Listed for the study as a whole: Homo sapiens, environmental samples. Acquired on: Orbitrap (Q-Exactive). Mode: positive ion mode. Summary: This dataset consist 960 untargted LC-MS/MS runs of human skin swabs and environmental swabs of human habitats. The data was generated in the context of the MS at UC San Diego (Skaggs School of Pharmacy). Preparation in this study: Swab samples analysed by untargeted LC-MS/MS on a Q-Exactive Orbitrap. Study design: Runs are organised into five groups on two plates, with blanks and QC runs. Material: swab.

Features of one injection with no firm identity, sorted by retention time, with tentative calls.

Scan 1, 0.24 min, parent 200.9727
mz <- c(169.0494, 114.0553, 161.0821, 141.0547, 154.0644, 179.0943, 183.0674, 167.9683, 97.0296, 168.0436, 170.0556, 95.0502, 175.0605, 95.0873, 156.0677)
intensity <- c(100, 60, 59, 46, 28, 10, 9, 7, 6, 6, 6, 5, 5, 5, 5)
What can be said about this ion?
Likely inorganic or metal-containing ion. This scan alone may not settle the call.

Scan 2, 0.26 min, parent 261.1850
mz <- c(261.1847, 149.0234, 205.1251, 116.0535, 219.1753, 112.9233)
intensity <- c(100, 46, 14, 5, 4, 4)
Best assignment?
Best ion formula, uncertain: C17H25O2+. This scan alone may not settle the call.

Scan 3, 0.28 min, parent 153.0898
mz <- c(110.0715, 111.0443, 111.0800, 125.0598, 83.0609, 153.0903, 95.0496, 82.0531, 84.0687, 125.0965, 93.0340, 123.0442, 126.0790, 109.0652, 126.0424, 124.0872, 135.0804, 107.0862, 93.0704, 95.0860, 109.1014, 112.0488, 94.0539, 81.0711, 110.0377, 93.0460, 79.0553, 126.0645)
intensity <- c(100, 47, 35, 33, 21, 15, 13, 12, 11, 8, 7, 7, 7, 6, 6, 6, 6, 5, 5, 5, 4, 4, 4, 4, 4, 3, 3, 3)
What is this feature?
Mass differences fit C2H4 to 125.0598, C2H2O to 111.0800. Small ions: 125.0598 C7H9O2+, 124.0872 C6H10N3+, 123.0442 C7H7O2+, 111.0443 C6H7O2+, 110.0715 C5H8N3+, 109.0652 C7H9O+, 107.0862 C8H11+, 95.0496 C6H7O+, 93.0340 C6H5O+, 83.0609 C4H7N2+. Often a marker: 110.0715 (histidine immonium); isomers are possible.

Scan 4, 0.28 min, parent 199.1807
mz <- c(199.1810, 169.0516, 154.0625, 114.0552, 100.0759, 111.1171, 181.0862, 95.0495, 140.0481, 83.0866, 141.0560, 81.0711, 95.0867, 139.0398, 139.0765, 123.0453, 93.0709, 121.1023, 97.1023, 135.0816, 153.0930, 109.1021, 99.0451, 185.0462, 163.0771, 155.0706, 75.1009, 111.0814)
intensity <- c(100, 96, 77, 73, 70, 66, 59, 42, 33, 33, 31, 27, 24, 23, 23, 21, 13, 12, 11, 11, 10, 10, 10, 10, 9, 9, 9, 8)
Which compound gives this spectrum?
Small ions: 111.1171 C8H15+, 100.0759 C5H10NO+.

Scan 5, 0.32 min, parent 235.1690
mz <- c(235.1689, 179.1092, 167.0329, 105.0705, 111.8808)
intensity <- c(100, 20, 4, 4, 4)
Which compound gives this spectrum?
C15H23O2+; most likely C15H22O2 as [M+H]+. No structure assigned.

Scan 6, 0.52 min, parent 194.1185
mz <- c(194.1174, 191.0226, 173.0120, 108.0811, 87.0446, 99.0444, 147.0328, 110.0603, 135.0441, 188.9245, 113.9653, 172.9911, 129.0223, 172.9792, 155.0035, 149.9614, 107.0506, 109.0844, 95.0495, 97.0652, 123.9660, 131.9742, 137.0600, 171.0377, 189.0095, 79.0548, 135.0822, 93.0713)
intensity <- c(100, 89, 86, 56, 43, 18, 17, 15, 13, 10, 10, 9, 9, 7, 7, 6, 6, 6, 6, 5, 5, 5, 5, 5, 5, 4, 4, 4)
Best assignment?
Mass differences fit C3H9N to 135.0441. Small ions: 110.0603 C6H8NO+, 108.0811 C7H10N+, 99.0444 C5H7O2+, 97.0652 C6H9O+, 95.0495 C6H7O+, 87.0446 C4H7O2+.

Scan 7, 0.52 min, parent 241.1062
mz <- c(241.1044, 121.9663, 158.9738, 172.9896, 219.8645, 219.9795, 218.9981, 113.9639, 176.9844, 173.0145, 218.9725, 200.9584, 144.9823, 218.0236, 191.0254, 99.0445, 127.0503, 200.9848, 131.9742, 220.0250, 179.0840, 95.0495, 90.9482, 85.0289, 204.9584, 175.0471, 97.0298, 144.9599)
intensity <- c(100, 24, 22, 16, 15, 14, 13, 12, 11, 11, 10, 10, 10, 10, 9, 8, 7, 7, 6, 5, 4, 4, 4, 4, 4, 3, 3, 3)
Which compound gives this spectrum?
Mass differences fit C6H10O4 to 95.0495. Small ions: 99.0445 C5H7O2+, 95.0495 C6H7O+, 85.0289 C4H5O2+.

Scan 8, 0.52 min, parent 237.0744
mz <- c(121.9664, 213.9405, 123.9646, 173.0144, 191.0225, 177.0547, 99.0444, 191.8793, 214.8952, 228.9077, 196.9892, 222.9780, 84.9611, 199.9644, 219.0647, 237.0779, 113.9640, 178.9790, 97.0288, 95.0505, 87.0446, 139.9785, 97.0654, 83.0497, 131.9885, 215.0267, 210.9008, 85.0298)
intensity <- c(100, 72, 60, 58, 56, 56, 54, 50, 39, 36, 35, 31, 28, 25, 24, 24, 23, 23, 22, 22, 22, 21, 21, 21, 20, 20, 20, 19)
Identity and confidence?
Mass differences fit H2O to 219.0647, C2H4O2 to 177.0547. Small ions: 99.0444 C5H7O2+, 97.0654 C6H9O+, 97.0288 C5H5O2+, 87.0446 C4H7O2+, 83.0497 C5H7O+.

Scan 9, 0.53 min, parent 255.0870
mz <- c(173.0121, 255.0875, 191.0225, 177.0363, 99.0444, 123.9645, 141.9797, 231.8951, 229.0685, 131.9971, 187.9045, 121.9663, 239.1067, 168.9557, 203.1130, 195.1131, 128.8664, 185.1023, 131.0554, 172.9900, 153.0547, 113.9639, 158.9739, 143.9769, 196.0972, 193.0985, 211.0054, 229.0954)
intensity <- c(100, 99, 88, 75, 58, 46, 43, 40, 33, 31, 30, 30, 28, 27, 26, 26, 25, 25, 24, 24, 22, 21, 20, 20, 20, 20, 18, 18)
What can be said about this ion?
Best ion formula, uncertain: C12H15O6+. This scan alone may not settle the call. Much of the strong signal is not assigned to this ion.

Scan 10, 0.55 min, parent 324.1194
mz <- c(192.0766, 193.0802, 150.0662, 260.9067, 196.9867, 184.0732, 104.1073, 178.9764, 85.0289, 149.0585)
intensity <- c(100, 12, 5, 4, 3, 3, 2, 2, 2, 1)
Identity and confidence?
Tentative formulas, best first: C14H18N3O6+ (68% of fragment height). Mass differences fit C5H8O4 to 192.0766.

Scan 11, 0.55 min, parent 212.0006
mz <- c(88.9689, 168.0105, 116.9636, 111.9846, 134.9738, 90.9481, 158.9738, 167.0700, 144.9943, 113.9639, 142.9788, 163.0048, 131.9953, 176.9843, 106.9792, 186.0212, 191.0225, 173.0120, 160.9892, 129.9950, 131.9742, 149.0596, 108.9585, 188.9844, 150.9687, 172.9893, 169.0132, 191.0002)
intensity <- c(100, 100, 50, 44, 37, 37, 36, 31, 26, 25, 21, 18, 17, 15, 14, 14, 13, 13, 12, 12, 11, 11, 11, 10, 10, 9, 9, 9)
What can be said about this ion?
Reads as iron adduct ion (FeC7H10NO3+).

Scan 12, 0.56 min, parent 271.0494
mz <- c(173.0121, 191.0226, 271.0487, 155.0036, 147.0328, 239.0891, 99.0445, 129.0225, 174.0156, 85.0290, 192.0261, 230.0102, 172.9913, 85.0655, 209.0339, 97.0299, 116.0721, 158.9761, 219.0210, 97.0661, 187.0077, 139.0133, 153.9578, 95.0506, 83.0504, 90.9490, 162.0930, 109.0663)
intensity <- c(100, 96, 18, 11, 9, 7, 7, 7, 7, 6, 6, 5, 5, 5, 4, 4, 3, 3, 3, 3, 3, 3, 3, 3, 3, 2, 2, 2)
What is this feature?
Tentative formulas, best first: C8H17O6P2+ (74% of fragment height). Small ions: 99.0445 C5H7O2+, 85.0290 C4H5O2+.

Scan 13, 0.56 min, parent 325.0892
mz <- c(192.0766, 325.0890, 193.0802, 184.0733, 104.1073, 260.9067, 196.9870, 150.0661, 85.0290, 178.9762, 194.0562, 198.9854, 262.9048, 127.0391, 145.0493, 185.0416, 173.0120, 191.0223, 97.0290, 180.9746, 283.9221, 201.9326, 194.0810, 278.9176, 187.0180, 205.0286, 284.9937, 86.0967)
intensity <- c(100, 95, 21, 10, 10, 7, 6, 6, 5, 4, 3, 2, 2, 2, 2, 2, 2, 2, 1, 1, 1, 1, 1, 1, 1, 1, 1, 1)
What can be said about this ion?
Best ion formula, uncertain: C13H18NaO8+.
Peak assignments: 85.0290 = C4H5O2+ | 325.0890 = C13H18NaO8+ (precursor)

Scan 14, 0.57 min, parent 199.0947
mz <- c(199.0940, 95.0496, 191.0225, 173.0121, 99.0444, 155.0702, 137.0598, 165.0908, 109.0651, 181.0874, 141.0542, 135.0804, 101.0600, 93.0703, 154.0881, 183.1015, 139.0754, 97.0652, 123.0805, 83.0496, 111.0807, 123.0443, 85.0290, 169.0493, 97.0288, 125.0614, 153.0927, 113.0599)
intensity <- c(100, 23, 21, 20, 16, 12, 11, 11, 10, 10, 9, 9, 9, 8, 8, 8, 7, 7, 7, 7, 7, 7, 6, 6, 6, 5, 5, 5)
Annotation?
Small ions: 155.0702 C8H11O3+, 123.0443 C7H7O2+, 101.0600 C5H9O2+.

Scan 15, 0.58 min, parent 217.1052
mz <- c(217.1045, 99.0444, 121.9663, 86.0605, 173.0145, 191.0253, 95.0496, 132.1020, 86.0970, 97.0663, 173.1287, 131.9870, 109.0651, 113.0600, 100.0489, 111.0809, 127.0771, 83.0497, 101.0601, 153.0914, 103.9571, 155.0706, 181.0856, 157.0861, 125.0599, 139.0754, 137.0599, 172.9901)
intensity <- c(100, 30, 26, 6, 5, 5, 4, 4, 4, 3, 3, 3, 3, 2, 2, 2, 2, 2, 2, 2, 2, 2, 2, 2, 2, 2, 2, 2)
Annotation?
Small ions: 86.0970 C5H12N+, 86.0605 C4H8NO+.

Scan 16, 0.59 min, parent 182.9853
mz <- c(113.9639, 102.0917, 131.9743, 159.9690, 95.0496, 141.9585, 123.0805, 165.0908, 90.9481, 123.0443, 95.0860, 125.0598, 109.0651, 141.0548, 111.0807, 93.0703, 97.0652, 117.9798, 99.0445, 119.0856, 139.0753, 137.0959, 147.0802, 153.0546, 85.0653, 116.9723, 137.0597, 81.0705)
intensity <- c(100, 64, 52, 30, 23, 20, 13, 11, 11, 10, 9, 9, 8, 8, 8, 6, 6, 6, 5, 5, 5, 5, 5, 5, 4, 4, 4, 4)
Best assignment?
Reads as iron adduct ion (FeC5H7N2O2+).

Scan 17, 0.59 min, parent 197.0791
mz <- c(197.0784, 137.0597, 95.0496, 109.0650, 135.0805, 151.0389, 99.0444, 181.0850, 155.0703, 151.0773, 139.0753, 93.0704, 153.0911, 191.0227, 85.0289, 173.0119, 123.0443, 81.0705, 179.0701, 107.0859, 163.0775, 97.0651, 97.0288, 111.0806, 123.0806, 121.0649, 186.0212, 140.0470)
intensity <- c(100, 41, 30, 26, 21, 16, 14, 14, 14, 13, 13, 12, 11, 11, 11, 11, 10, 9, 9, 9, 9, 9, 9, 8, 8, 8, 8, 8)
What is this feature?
C8H14NaO4+; most likely C8H14O4 as [M+Na]+. No structure assigned. Another ion of the same compound would help confirm this.
Peak assignments: 81.0705 = C6H9+ | 85.0289 = C4H5O2+ | 93.0704 = C7H9+ | 95.0496 = C6H7O+ | 97.0288 = C5H5O2+ | 97.0651 = C6H9O+ | 99.0444 = C5H7O2+ loss of C3H7NaO2 | 109.0650 = C7H9O+ loss of CH5NaO3 | 111.0806 = C7H11O+ loss of CH3NaO3 | 121.0649 = C8H9O+ loss of H5NaO3 | 123.0443 = C7H7O2+ loss of CH7NaO2 | 137.0597 = C8H9O2+ loss of H5NaO2 | 139.0753 = C8H11O2+ loss of H3NaO2 | 155.0703 = C8H11O3+ loss of H3NaO | 197.0784 = C8H14NaO4+ (precursor)

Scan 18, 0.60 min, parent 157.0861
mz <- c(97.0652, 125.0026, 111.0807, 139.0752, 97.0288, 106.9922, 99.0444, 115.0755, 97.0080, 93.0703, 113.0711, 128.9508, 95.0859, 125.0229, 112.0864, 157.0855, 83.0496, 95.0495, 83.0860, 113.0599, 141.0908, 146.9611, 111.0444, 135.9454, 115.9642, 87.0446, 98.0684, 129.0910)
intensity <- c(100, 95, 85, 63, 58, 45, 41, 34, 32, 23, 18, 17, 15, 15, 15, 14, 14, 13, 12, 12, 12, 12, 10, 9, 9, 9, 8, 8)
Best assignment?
The ion is C8H13O3+. This scan alone may not settle the call.
Peak assignments: 83.0496 = C5H7O+ loss of C3H6O2 | 83.0860 = C6H11+ loss of C2H2O3 | 87.0446 = C4H7O2+ loss of C4H6O | 93.0703 = C7H9+ loss of CH2O2 + H2O | 95.0495 = C6H7O+ loss of C2H6O2 | 95.0859 = C7H11+ loss of CH2O3 | 97.0288 = C5H5O2+ loss of C3H8O | 97.0652 = C6H9O+ loss of C2H4O2 | 99.0444 = C5H7O2+ loss of C3H6O | 111.0444 = C6H7O2+ loss of C2H6O | 111.0807 = C7H11O+ loss of CH2O2 | 113.0599 = C6H9O2+ loss of C2H4O | 115.0755 = C6H11O2+ loss of C2H2O | 129.0910 = C7H13O2+ loss of CO | 139.0752 = C8H11O2+ loss of H2O | 157.0855 = C8H13O3+ (precursor)

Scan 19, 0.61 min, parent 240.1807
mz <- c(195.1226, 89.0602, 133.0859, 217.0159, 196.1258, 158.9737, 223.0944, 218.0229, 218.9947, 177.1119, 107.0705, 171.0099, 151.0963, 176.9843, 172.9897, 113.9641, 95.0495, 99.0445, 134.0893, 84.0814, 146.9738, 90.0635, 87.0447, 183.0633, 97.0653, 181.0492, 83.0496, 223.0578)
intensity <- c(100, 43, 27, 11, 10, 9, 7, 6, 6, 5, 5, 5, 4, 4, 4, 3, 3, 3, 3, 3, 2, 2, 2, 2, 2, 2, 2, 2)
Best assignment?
[M+NH4]+ of C10H22O5, probably 3,6,9,12-Tetraoxatetradecan-1-ol, CCOCCOCCOCCOCCO. Likely class: Organooxygen compounds.
Peak assignments: 89.0602 = C4H9O2+ | 107.0705 = C4H11O3+ | 151.0963 = C6H15O4+ loss of C4H11NO | 177.1119 = C8H17O4+ loss of C2H9NO | 195.1226 = C8H19O5+ loss of C2H7N
Possible structures for C10H22O5 [M+NH4]+ (probability): 3,6,9,12-Tetraoxatetradecan-1-ol, CCOCCOCCOCCOCCO (0.70) | not listed (0.30)
